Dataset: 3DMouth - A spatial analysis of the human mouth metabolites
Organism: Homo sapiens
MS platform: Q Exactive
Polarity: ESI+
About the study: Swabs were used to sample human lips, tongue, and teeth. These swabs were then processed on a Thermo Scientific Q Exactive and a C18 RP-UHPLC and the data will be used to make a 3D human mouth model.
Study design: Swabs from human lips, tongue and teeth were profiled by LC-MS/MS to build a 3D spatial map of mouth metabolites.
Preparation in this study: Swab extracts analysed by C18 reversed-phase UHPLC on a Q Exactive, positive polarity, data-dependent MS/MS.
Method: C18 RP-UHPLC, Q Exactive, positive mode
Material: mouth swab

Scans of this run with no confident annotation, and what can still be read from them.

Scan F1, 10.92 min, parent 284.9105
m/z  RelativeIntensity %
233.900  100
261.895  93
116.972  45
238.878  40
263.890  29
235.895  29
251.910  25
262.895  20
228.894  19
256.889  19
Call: Reads as inorganic or metal-containing ion. (p = 0.80)

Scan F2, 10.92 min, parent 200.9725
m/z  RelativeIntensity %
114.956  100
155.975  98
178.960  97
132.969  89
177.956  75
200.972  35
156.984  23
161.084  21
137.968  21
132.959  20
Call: Reads as inorganic or metal-containing ion. (p = 0.80)

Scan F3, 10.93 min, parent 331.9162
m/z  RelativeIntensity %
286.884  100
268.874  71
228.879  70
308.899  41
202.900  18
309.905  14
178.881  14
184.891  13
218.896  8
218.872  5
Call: Reads as inorganic or metal-containing ion. (p = 0.80)

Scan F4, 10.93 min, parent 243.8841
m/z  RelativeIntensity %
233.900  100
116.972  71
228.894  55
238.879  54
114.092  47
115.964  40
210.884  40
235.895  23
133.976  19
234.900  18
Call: Reads as inorganic or metal-containing ion. (p = 0.80)

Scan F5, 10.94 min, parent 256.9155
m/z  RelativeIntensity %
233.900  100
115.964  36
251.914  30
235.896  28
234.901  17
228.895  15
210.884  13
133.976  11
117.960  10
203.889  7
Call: Reads as inorganic or metal-containing ion. (p = 0.80)

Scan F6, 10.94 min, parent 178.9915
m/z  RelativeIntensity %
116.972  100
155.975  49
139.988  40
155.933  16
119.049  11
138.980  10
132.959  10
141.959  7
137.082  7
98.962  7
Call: Reads as inorganic or metal-containing ion. (p = 0.80)

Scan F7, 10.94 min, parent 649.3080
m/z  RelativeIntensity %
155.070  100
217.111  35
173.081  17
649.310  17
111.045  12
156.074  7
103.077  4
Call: Ion formula probably C30H49O15+. This ion alone may not settle the call. (p = 0.79).
Peak formulas, by exact mass: m/z 649.310 precursor; m/z 173.081 C8H13O4+; m/z 103.077 C5H11O2+

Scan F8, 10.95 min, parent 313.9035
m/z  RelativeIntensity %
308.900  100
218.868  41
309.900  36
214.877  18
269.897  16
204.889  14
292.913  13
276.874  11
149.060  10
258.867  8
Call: Reads as inorganic or metal-containing ion. (p = 0.80)

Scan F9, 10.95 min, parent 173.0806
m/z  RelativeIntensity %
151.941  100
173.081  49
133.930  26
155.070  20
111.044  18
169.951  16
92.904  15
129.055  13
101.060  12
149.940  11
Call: Composition C8H13O4+; not identified further. A better scan would help confirm this. Some main peaks are unassigned, so the spectrum may be mixed.

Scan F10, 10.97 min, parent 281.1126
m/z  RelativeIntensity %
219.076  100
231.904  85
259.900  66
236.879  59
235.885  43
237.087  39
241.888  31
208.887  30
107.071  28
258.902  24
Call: Ion formula probably C13H17N2O5+. This spectrum alone may not be enough to confirm it. Some main peaks are unassigned, so the spectrum may be mixed.

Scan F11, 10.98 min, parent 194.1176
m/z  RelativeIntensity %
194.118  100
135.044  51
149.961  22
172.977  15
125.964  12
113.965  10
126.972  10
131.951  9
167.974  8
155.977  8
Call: Ion formula probably C11H16NO2+.

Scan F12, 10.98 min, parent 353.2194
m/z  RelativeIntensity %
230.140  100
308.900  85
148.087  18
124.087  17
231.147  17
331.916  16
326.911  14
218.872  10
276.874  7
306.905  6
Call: Likely magnesium adduct ion: MgC13H35N3O4S+. (p = 0.71)

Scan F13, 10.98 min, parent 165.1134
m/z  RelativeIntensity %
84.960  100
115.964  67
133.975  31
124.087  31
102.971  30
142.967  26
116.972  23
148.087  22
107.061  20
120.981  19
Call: Ion formula probably C8H13N4+. Some main peaks are unassigned, so the spectrum may be mixed.

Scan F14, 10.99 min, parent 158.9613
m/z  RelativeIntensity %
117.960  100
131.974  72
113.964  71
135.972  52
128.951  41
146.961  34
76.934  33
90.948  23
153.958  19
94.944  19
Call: Reads as inorganic or metal-containing ion. (p = 0.80)

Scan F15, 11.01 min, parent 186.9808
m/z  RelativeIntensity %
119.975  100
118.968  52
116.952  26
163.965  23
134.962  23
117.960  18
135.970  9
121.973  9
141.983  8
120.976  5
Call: Reads as inorganic or metal-containing ion. (p = 0.80)

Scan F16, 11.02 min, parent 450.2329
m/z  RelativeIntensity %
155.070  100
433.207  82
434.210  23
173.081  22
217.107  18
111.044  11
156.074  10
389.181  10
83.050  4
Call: [M+NH4]+ of C20H32O10, probably 1,4,7,14,17,20-hexaoxacyclohexacosane-8,13,21,26-tetrone, O=C1CCCCC(=O)OCCOCCOC(=O)CCCCC(=O)OCCOCCO1. Likely class: Carboxylic acids and derivatives. (p = 0.74).
Structure candidates for C20H32O10 [M+NH4]+, most likely first: 1,4,7,14,17,20-hexaoxacyclohexacosane-8,13,21,26-tetrone, O=C1CCCCC(=O)OCCOCCOC(=O)CCCCC(=O)OCCOCCO1 74%; none of these 26%
Peak formulas, by exact mass: m/z 433.207 C20H33O10+ (NH3 lost); m/z 389.181 C18H29O9+ (C2H7NO lost); m/z 217.107 C10H17O5+; m/z 173.081 C8H13O4+; m/z 111.044 C6H7O2+; m/z 83.050 C5H7O+

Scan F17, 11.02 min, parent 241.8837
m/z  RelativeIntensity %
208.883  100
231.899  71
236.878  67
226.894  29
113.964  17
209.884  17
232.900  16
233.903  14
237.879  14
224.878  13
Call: Reads as inorganic or metal-containing ion. (p = 0.80)

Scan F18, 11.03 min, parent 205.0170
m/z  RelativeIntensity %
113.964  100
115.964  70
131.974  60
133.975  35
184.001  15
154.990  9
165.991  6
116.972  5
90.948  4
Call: Reads as inorganic or metal-containing ion. (p = 0.80)

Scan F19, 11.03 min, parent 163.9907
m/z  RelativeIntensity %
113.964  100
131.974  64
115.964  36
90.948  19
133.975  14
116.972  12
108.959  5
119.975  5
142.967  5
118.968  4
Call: Reads as inorganic or metal-containing ion. (p = 0.80)

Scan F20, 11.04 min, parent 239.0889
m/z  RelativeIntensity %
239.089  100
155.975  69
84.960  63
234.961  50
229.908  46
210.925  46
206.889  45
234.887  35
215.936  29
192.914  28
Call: Composition C10H16NaO5+; not identified further. This ion alone may not settle the call. Some main peaks are unassigned, so the spectrum may be mixed.

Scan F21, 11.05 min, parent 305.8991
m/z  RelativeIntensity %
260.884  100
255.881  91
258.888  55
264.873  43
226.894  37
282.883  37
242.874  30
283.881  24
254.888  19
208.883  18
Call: Reads as inorganic or metal-containing ion. (p = 0.80)

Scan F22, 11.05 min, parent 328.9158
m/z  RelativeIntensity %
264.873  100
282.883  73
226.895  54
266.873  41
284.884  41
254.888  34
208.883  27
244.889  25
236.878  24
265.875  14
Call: Reads as inorganic or metal-containing ion. (p = 0.80)

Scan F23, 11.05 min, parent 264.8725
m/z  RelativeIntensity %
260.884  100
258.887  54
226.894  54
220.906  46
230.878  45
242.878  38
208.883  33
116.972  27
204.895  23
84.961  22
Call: Reads as inorganic or metal-containing ion. (p = 0.80)

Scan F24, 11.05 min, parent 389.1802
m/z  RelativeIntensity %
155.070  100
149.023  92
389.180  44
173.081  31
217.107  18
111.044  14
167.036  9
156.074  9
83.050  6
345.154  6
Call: [M+H]+ of C18H28O9; best candidate, uncertain: 1,4,7,14,17-pentaoxacyclotricosane-8,13,18,23-tetrone, O=C1CCCCC(=O)OCCOC(=O)CCCCC(=O)OCCOCCO1. (p = 0.65).
Structure candidates for C18H28O9 [M+H]+, most likely first: 1,4,7,14,17-pentaoxacyclotricosane-8,13,18,23-tetrone, O=C1CCCCC(=O)OCCOC(=O)CCCCC(=O)OCCOCCO1 65%; none of these 35%
Peak formulas, by exact mass: m/z 389.180 precursor; m/z 345.154 C16H25O8+ (C2H4O lost); m/z 217.107 C10H17O5+ (C8H12O4 lost); m/z 173.081 C8H13O4+; m/z 149.023 C8H5O3+; m/z 111.044 C6H7O2+; m/z 83.050 C5H7O+

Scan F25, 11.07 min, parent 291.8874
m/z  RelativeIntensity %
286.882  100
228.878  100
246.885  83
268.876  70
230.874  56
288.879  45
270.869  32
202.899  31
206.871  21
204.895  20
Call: Reads as inorganic or metal-containing ion. (p = 0.80)

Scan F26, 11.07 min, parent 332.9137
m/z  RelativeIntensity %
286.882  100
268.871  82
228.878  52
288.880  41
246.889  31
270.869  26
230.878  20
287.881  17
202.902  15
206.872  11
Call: Reads as inorganic or metal-containing ion. (p = 0.80)

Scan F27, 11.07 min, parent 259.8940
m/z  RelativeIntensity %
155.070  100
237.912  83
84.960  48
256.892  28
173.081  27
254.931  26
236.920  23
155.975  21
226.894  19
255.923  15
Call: Reads as inorganic or metal-containing ion. (p = 0.80)

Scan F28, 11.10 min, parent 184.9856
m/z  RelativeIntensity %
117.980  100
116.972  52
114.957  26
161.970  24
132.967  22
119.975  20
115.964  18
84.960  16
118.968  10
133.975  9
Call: Reads as inorganic or metal-containing ion. (p = 0.80)

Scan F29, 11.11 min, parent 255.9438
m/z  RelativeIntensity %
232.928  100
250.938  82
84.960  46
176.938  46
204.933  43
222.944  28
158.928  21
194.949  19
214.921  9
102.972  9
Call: Reads as inorganic or metal-containing ion. (p = 0.80)

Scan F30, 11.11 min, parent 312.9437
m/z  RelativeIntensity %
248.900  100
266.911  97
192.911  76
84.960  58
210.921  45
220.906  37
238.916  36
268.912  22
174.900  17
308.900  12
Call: Reads as inorganic or metal-containing ion. (p = 0.80)

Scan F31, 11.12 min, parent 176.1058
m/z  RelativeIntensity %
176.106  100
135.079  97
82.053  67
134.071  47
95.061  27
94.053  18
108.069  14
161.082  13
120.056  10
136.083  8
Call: Small ions: 134.071 C7H8N3+, 120.056 C6H6N3+.

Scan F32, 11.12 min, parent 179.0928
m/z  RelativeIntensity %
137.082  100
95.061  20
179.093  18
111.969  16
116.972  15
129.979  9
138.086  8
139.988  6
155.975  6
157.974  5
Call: Likely formula C8H10N4O ([M+H]+, ion C8H11N4O+). A better scan would help confirm this. (p = 0.79).
Peak formulas, by exact mass: m/z 179.093 precursor; m/z 137.082 C6H9N4+ (C2H2O lost); m/z 95.061 C5H7N2+ (C3H4N2O lost)

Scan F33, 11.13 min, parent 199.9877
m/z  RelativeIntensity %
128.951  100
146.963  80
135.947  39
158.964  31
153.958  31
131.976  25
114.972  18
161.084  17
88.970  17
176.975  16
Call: Reads as inorganic or metal-containing ion. (p = 0.80)

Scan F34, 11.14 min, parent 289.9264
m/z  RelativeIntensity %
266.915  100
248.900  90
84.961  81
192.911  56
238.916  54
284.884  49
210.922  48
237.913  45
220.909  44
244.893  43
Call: Reads as inorganic or metal-containing ion. (p = 0.80)
